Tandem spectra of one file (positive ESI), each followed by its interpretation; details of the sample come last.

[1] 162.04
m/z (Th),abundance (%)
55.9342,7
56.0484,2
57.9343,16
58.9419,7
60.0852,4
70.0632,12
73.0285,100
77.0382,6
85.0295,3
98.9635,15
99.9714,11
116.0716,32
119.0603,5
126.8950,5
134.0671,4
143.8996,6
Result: Low-mass fragments fit 73.0285 C3H5O2+. Retention 161 s.

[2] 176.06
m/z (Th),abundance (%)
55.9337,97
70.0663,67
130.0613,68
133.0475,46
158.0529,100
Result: Reads as inorganic or metal-containing ion. This scan alone may not settle the call. Retention 161 s.

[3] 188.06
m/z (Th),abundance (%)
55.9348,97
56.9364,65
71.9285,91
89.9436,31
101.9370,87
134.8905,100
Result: Reads as inorganic or metal-containing ion. This scan alone may not settle the call. Retention 161 s.

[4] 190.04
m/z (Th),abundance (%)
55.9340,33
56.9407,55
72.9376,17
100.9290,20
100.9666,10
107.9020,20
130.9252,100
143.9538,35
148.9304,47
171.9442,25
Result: Reads as inorganic or metal-containing ion. This scan alone may not settle the call. Retention 161 s.

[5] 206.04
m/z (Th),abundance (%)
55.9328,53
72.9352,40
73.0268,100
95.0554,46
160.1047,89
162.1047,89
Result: Reads as inorganic or metal-containing ion. This scan alone may not settle the call. Retention 161 s.

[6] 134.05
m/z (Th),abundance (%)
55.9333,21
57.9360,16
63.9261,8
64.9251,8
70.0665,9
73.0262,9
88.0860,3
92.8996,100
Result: Reads as inorganic or metal-containing ion. This scan alone may not settle the call. Retention 161 s.

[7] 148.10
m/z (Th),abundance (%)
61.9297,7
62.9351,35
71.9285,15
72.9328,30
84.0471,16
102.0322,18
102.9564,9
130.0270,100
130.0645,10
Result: Reads as inorganic or metal-containing ion. This scan alone may not settle the call. The spectrum may be mixed. Retention 161 s.

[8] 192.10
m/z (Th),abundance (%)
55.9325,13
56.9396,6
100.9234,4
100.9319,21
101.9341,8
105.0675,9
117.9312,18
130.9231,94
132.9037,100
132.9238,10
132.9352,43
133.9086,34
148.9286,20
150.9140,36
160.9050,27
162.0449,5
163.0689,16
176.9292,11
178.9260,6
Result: Reads as inorganic or metal-containing ion. This scan alone may not settle the call. Retention 162 s.

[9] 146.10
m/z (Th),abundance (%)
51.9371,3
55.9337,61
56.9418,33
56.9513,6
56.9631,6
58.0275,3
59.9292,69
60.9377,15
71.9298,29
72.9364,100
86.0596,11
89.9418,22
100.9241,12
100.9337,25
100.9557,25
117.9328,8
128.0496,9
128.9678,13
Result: Reads as inorganic or metal-containing ion. The spectrum may be mixed. Retention 162 s.

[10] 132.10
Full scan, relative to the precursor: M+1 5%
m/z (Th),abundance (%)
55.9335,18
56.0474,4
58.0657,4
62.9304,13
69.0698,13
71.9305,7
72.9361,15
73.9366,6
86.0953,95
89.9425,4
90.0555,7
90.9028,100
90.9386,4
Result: Low-mass fragments fit 69.0698 C5H9+. Retention 162 s.

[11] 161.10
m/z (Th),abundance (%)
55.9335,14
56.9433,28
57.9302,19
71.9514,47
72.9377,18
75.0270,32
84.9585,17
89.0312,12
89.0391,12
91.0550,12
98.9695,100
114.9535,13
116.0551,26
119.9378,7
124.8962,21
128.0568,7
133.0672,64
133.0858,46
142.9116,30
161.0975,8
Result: Reads as inorganic or metal-containing ion. This scan alone may not settle the call. Retention 162 s.

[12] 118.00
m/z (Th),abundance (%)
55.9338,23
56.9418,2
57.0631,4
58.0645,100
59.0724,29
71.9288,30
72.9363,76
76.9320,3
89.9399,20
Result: Reads as inorganic or metal-containing ion. Retention 162 s.

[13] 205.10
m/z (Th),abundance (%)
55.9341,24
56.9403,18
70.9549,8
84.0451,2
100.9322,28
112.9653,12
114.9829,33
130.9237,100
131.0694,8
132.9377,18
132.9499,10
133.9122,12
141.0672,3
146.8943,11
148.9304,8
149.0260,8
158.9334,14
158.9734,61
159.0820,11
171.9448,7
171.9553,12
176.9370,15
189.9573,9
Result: Reads as inorganic or metal-containing ion. Retention 162 s.

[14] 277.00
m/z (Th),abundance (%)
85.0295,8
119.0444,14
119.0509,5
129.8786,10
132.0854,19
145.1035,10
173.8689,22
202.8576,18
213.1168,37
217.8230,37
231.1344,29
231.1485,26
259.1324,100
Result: Reads as inorganic or metal-containing ion. This scan alone may not settle the call. Retention 162 s.

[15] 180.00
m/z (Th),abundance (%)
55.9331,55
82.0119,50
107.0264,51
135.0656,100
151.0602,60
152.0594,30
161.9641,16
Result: Reads as inorganic or metal-containing ion. This scan alone may not settle the call. Retention 163 s.

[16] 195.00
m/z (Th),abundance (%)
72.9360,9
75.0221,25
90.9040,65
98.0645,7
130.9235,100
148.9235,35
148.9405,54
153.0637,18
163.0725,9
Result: Reads as inorganic or metal-containing ion. Retention 163 s.

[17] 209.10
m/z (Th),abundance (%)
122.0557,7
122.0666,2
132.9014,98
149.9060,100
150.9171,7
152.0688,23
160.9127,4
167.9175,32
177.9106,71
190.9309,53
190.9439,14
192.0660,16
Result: Reads as inorganic or metal-containing ion. Retention 163 s.

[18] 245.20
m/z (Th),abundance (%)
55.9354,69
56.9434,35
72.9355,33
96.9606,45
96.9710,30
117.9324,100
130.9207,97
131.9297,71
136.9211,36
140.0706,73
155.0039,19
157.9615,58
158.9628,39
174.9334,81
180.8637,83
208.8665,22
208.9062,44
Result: Reads as inorganic or metal-containing ion. This scan alone may not settle the call. Retention 163 s.

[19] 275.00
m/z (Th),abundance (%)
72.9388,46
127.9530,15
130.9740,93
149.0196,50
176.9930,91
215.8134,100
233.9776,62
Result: Reads as inorganic or metal-containing ion. This scan alone may not settle the call. Retention 163 s.

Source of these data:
Organism or sample type: Mus musculus
MS platform: ABI Sciex 5600 TripleTOF
Study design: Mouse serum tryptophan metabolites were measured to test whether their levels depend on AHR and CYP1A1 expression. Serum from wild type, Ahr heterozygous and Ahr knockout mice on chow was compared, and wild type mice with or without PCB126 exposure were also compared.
Treatment: none (chow diet)
Genotype: Ahr heterozygous (Ahr+/-)
Material: serum
Run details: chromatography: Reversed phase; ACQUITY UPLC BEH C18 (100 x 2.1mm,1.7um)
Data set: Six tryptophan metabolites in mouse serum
